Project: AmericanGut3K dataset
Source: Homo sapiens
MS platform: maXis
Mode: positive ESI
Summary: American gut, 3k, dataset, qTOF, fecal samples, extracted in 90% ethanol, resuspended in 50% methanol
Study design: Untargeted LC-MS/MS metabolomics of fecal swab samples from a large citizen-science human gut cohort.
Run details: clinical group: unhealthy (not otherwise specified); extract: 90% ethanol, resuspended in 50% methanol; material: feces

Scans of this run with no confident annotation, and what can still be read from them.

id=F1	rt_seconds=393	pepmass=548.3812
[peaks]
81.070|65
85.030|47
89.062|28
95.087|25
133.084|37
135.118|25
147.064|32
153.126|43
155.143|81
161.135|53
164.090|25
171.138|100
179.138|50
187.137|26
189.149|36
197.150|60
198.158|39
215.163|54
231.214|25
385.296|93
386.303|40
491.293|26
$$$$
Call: Tentative composition C28H54NO9+. A better scan would help confirm this.

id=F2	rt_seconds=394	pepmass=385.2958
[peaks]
81.070|20 = C6H9+
95.086|22 = C7H11+
97.065|8 = C6H9O+
97.100|9
107.086|9 = C8H11+
121.101|9 = C9H13+
123.114|8
135.116|23 = C10H15+
137.135|14
138.136|7
143.107|6 = C8H15O2+
153.127|100 = C10H17O+
154.131|8
155.143|32 = C10H19O+
161.131|12
163.147|37 = C12H19+
171.137|94 = C10H19O2+
179.142|27 = C12H19O+
181.159|65 = C12H21O+
197.151|10
199.169|53 = C12H23O2+
205.193|13
$$$$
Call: C22H41O5+; most likely C22H40O5 as [M+H]+. No structure assigned.

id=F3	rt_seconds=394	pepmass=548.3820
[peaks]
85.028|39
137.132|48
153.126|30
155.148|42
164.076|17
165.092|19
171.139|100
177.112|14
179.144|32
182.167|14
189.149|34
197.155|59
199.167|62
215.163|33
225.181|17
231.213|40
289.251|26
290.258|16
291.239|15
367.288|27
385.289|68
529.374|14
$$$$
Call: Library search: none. No formula scored well. Fragments with one fitting formula: 137.132 C10H17+, 85.028 C4H5O2+.

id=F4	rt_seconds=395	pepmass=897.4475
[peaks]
133.084|4
147.118|4
157.104|4
171.116|5 = C13H15+
195.121|5
283.206|4 = C20H27O+
335.264|4
477.298|6
537.319|9 = C31H46NaO6+
538.327|5 = C31H47NaO6+•
541.337|5 = C29H49O9+
595.366|5
597.338|7 = C33H50NaO8+
657.361|10 = C35H54NaO10+
717.385|5 = C30H62NaO17+
777.411|12
835.443|4 = C42H68NaO15+
837.424|16
838.432|4
894.467|4
895.464|24
897.446|100 = precursor
$$$$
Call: Tentative composition C43H70NaO18+. A better scan would help confirm this.

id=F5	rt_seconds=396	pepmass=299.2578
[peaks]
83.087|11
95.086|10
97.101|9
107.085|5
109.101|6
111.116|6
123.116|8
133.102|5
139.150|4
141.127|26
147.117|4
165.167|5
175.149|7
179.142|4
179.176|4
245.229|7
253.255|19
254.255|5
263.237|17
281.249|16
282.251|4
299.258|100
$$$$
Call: The ion is C18H35O3+. A better scan would help confirm this.

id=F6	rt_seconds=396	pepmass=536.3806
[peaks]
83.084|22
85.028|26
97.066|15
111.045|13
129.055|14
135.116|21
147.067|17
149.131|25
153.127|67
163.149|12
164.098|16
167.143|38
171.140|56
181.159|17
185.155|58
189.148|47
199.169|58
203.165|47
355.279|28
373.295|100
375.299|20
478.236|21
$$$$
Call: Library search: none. No formula scored well. Fragments with one fitting formula: 167.143 C11H19O+, 153.127 C10H17O+, 135.116 C10H15+, 85.028 C4H5O2+.

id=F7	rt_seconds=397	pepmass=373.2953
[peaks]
81.066|8
97.064|15 = C6H9O+
97.101|7 = C7H13+
107.090|9
110.104|7
111.081|13 = C7H11O+
123.117|15 = C9H15+
135.116|35 = C10H15+
139.110|9
149.133|60
153.127|70 = C10H17O+
156.831|10
167.144|100 = C11H19O+
171.139|36
181.156|10
185.152|67
214.913|7
237.221|10 = C16H29O+
309.258|7
327.191|7
355.263|12
371.250|13
$$$$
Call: Tentative composition C21H41O5+. A better scan would help confirm this.

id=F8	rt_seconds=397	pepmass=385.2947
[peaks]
81.069|14 = C6H9+
83.084|5
95.086|24 = C7H11+
97.065|8 = C6H9O+
111.117|6 = C8H15+
115.075|5 = C6H11O2+
119.085|10 = C9H11+
121.102|4 = C9H13+
135.117|45 = C10H15+
137.132|81 = C10H17+
138.135|10
153.127|96 = C10H17O+
154.130|7
155.144|6 = C10H19O+
161.132|32 = C12H17+
171.137|100 = C10H19O2+
172.140|9
179.142|57 = C12H19O+
180.143|7
189.147|18
197.153|16 = C12H21O2+
385.297|5 = precursor
$$$$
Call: Tentative composition C22H41O5+.

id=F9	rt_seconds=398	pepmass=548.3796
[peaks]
81.070|10 = C6H9+
85.028|16 = C4H5O2+
95.085|7 = C7H11+
119.085|6 = C9H11+
129.054|19 = C6H9O3+
135.116|40 = C10H15+
137.132|61 = C10H17+
147.064|15 = C6H11O4+
153.126|48 = C10H17O+
161.132|27 = C12H17+
164.091|11 = C6H14NO4+
171.137|75 = C10H19O2+
172.140|6
179.142|49 = C12H19O+
180.146|11
189.148|100 = C10H21O3+
190.151|14
197.153|71 = C12H21O2+
198.158|10
385.296|46 = C22H41O5+
386.297|9
407.274|7
$$$$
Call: C28H54NO9+; most likely C28H50O9 as [M+NH4]+. No structure assigned.
Structure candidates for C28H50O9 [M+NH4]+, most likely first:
CCCCCCC=CCC(CC(=O)OC(CCCCCCC)CC(=O)O)OC1OC(C)C(O)C(O)C1O: 29%
CCCCCCC=CCC(CC(=O)O)OC(=O)CC(CCCCCCC)OC1OC(C)C(O)C(O)C1O (in silico): 4%
other: 67%

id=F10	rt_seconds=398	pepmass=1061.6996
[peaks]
111.045|8 = C6H7O2+
129.055|6 = C6H9O3+
135.117|13 = C10H15+
137.132|26 = C10H17+
147.065|6 = C6H11O4+
153.127|30 = C10H17O+
161.132|16 = C12H17+
171.138|53 = C10H19O2+
172.141|6
179.143|36 = C12H19O+
180.145|5
189.148|48 = C10H21O3+
190.151|5
197.153|38 = C12H21O2+
198.157|5
239.090|6 = C12H15O5+
257.101|5 = C12H17O6+
293.123|36 = C12H21O8+
385.295|100 = C22H41O5+
386.298|24
495.332|6 = C28H47O7+
531.351|5
$$$$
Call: C56H101O18+; most likely C28H50O9 as [2M+H]+. No structure assigned. This ion alone may not settle the call.

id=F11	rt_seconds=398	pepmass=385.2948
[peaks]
81.070|15 = C6H9+
95.086|19 = C7H11+
97.065|4 = C6H9O+
109.100|4 = C8H13+
115.076|4 = C6H11O2+
119.084|10 = C9H11+
133.100|5 = C10H13+
135.116|47 = C10H15+
136.119|5
137.132|88 = C10H17+
138.136|6
153.127|92 = C10H17O+
154.130|7
155.142|7 = C10H19O+
161.132|42 = C12H17+
162.135|5
171.137|100 = C10H19O2+
172.141|10
179.142|70 = C12H19O+
180.146|6
189.147|14 = C10H21O3+
197.154|17 = C12H21O2+
$$$$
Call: Tentative composition C22H41O5+.

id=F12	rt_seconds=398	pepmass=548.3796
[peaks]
85.028|28 = C4H5O2+
95.086|8 = C7H11+
129.054|16 = C6H9O3+
135.117|24 = C10H15+
137.132|46 = C10H17+
138.134|8
147.064|16
153.127|67 = C10H17O+
154.129|9
155.144|7
161.132|31 = C12H17+
164.091|13 = C6H14NO4+
171.137|73 = C10H19O2+
172.142|10
179.142|52
189.149|100 = C10H21O3+
190.151|9
197.153|70 = C12H21O2+
198.156|12
215.164|7 = C12H23O3+
385.296|44 = C22H41O5+
386.299|10
$$$$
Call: C28H54NO9+; most likely C28H50O9 as [M+NH4]+. No structure assigned. Class: Fatty Acyls.
Structure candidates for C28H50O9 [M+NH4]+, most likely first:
CCCCCCC=CCC(CC(=O)OC(CCCCCCC)CC(=O)O)OC1OC(C)C(O)C(O)C1O: 29%
CCCCCCC=CCC(CC(=O)O)OC(=O)CC(CCCCCCC)OC1OC(C)C(O)C(O)C1O (in silico): 4%
other: 67%

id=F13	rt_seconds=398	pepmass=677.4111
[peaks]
85.029|18 = C4H5O2+
111.042|24
129.053|20
135.115|31
137.132|63 = C10H17+
147.068|34
153.053|15
153.128|69 = C10H17O+
154.131|14
155.140|13
161.132|21 = C12H17+
171.071|11
171.138|95 = C10H19O2+
179.142|64 = C12H19O+
189.148|83 = C10H21O3+
190.150|12
197.155|45
239.092|31 = C12H15O5+
257.100|24
275.113|28 = C12H19O7+
293.122|100 = C12H21O8+
385.294|52 = C22H41O5+
$$$$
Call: C34H61O13+; most likely C34H60O13 as [M+H]+. No structure assigned.
Structure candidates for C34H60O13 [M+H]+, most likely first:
CCCCCCCC=CC(CC(=O)O)OC(=O)CC(CCCCCCC)OC1OC(C)C(O)C(O)C1OC1OC(C)C(O)C(O)C1O (in silico): 10%
CCCCCC=CCCC(CC(=O)OC(CCCCCCC)CC(=O)O)OC1OC(C)C(O)C(O)C1OC1OC(C)C(O)C(O)C1O: 3%
other: 87%

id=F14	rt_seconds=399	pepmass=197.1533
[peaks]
81.072|25
82.075|4
83.051|7
93.070|12 = C7H9+
95.087|24
97.101|5 = C7H13+
105.073|4
107.084|6
109.102|6
119.084|9
120.090|10
133.100|8 = C10H13+
135.119|18
137.132|100 = C10H17+
138.139|4
141.093|5
151.148|5 = C11H19+
161.132|36 = C12H17+
179.142|48 = C12H19O+
180.105|4
180.144|9
197.151|36 = precursor
$$$$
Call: C12H21O2+; most likely C12H20O2 as [M+H]+. No structure assigned. A better scan would help confirm this.

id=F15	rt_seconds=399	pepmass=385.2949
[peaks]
81.070|16 = C6H9+
83.085|4
95.085|23 = C7H11+
97.065|6 = C6H9O+
107.085|4 = C8H11+
119.086|9
121.100|6
133.100|7 = C10H13+
135.116|41 = C10H15+
137.132|76 = C10H17+
138.136|6
153.127|100 = C10H17O+
154.131|10
155.142|8 = C10H19O+
161.132|45 = C12H17+
162.135|5
171.137|100 = C10H19O2+
172.140|9
179.142|67 = C12H19O+
180.147|5
189.149|14 = C10H21O3+
197.154|14
$$$$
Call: Tentative composition C22H41O5+.

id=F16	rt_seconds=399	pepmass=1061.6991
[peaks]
111.043|7 = C6H7O2+
129.055|6 = C6H9O3+
135.117|12 = C10H15+
137.132|29 = C10H17+
147.065|7 = C6H11O4+
153.127|31 = C10H17O+
161.132|16 = C12H17+
171.138|59 = C10H19O2+
172.142|6
179.142|39 = C12H19O+
180.146|4
189.148|49 = C10H21O3+
190.152|5
197.153|34 = C12H21O2+
198.157|4
239.091|7 = C12H15O5+
257.100|5
275.112|5 = C12H19O7+
293.123|34 = C12H21O8+
385.295|100 = C22H41O5+
386.298|20
495.332|6 = C28H47O7+
$$$$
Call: [2M+H]+ of C28H50O9; a weak lead is CCCCC=CCC(CC(=O)OC(CCCCCCCCC)CC(=O)O)OC1OC(C)C(O)C(O)C1O or something close to it. This ion alone may not settle the call.

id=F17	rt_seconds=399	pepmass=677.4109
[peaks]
83.051|11
85.029|20 = C4H5O2+
95.085|10 = C7H11+
129.053|31
135.117|28 = C10H15+
137.132|65 = C10H17+
147.065|28 = C6H11O4+
153.054|12 = C8H9O3+
153.126|49 = C10H17O+
155.143|10 = C10H19O+
161.132|30 = C12H17+
171.138|100 = C10H19O2+
179.141|37
189.148|74 = C10H21O3+
190.150|13
197.154|53 = C12H21O2+
239.091|19 = C12H15O5+
257.102|12 = C12H17O6+
275.113|19 = C12H19O7+
293.123|77 = C12H21O8+
294.129|10
385.293|35 = C22H41O5+
$$$$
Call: C34H61O13+; most likely C34H60O13 as [M+H]+. No structure assigned.
Structure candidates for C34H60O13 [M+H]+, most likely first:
CCCCCCCC=CC(CC(=O)O)OC(=O)CC(CCCCCCC)OC1OC(C)C(O)C(O)C1OC1OC(C)C(O)C(O)C1O (in silico): 10%
CCCCCC=CCCC(CC(=O)OC(CCCCCCC)CC(=O)O)OC1OC(C)C(O)C(O)C1OC1OC(C)C(O)C(O)C1O: 3%
other: 87%

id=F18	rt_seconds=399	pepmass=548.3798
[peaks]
81.069|6 = C6H9+
85.028|22 = C4H5O2+
95.087|6
129.055|18 = C6H9O3+
135.117|20 = C10H15+
137.132|46 = C10H17+
147.066|13
153.127|58 = C10H17O+
154.131|5
155.143|5 = C10H19O+
161.132|22 = C12H17+
164.092|6 = C6H14NO4+
171.137|69 = C10H19O2+
172.142|8
179.143|49 = C12H19O+
180.147|6
189.148|100 = C10H21O3+
190.153|7
197.153|55 = C12H21O2+
198.157|8
385.296|38 = C22H41O5+
386.297|6
$$$$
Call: C28H54NO9+; most likely C28H50O9 as [M+NH4]+. No structure assigned. Class: Fatty Acyls.
Structure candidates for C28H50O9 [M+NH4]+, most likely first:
CCCCCCC=CCC(CC(=O)OC(CCCCCCC)CC(=O)O)OC1OC(C)C(O)C(O)C1O: 29%
CCCCCCC=CCC(CC(=O)O)OC(=O)CC(CCCCCCC)OC1OC(C)C(O)C(O)C1O (in silico): 4%
other: 67%

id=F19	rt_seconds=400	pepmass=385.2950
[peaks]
81.070|13 = C6H9+
83.085|6 = C6H11+
95.085|19 = C7H11+
97.064|7 = C6H9O+
107.085|5 = C8H11+
109.101|5 = C8H13+
119.085|11 = C9H11+
133.100|6
135.116|39 = C10H15+
137.132|79 = C10H17+
138.135|6
153.127|92 = C10H17O+
154.130|8
155.143|6 = C10H19O+
161.132|49 = C12H17+
162.135|5
171.138|100 = C10H19O2+
172.142|12
179.142|66 = C12H19O+
180.147|5
189.149|12 = C10H21O3+
197.153|16 = C12H21O2+
$$$$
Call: Tentative composition C22H41O5+.

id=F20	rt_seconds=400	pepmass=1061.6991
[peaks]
111.043|7 = C6H7O2+
129.054|4 = C6H9O3+
135.116|11 = C10H15+
137.132|26 = C10H17+
147.065|6 = C6H11O4+
153.127|30 = C10H17O+
161.132|14 = C12H17+
171.138|52 = C10H19O2+
172.141|5
179.143|32 = C12H19O+
189.148|49 = C10H21O3+
190.152|5
197.153|34 = C12H21O2+
198.157|5
239.090|7 = C12H15O5+
257.100|4
275.113|4 = C12H19O7+
293.123|31 = C12H21O8+
385.295|100 = C22H41O5+
386.298|22
495.333|6 = C28H47O7+
531.352|4
$$$$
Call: [2M+H]+ of C28H50O9; a weak lead is CCCCC=CCC(CC(=O)OC(CCCCCCCCC)CC(=O)O)OC1OC(C)C(O)C(O)C1O or something close to it. Class: Fatty Acyls. This ion alone may not settle the call.

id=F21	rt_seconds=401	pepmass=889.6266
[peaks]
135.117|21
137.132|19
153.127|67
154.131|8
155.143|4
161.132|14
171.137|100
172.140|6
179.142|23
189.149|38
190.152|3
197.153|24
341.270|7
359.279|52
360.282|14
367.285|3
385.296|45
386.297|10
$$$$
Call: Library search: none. No formula scored well. Fragments with one fitting formula: 161.132 C12H17+, 153.127 C10H17O+, 137.132 C10H17+, 135.117 C10H15+.

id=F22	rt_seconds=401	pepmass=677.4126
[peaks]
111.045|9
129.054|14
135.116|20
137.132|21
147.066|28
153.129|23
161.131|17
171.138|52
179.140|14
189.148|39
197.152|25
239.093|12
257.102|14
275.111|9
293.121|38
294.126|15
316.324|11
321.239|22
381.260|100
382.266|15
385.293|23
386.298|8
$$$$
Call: Tentative composition C34H61O13+. A better scan would help confirm this.
